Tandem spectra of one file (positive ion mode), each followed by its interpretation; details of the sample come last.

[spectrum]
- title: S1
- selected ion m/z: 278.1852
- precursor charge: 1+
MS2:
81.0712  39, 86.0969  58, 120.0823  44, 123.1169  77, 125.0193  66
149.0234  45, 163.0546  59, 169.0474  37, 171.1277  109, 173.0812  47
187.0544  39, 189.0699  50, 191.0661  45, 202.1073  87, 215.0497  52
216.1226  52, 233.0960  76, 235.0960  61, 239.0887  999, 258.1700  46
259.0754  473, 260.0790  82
Low-mass fragments fit 123.1169 C9H15+, 86.0969 C5H12N+. No formula scored well. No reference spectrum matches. Retention time: 142 s.

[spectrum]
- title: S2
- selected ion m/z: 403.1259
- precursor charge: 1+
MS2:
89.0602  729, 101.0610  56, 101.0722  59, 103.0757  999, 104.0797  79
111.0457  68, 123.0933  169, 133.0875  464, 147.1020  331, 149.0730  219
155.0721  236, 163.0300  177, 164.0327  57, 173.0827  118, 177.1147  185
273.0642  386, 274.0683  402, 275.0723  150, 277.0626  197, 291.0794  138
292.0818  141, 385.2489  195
Low-mass fragments fit 101.0722 C4H9N2O+, 101.0610 C5H9O2+, 89.0602 C4H9O2+. No formula scored well. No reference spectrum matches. Retention time: 188 s.

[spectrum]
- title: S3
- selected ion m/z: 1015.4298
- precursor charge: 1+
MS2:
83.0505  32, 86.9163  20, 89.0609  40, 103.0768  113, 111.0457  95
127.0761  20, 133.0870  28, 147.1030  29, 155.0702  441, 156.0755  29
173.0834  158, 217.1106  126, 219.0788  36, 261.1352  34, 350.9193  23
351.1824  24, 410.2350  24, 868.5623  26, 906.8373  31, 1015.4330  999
Low-mass fragments fit 89.0609 C4H9O2+, 83.0505 C5H7O+. No formula scored well. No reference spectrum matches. Retention time: 358 s.

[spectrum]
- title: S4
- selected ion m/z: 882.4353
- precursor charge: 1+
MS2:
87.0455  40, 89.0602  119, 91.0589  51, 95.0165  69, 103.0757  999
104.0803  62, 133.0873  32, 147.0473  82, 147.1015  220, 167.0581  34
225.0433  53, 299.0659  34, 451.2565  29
[2M+NH4]+ of C20H32O10; best candidate, uncertain: 1,4,7,14,17,20-hexaoxacyclohexacosane-8,13,21,26-tetrone, O=C1CCCCC(=O)OCCOCCOC(=O)CCCCC(=O)OCCOCCO1. This ion alone may not settle the call. Confidence 0.60. Retention time: 646 s.
Fragment ions: 89.0602: C4H9O2+; 103.0757: C5H11O2+; 147.1015: C7H15O3+

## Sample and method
Species: Homo sapiens
Instrument: Q Exactive
Study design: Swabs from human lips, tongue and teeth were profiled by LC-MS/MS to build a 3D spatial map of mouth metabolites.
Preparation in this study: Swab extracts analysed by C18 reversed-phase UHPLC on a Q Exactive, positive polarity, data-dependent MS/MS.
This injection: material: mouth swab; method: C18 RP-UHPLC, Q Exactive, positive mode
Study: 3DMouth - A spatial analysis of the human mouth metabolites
Keywords: Human, Swab, Mouth, Teeth
Repository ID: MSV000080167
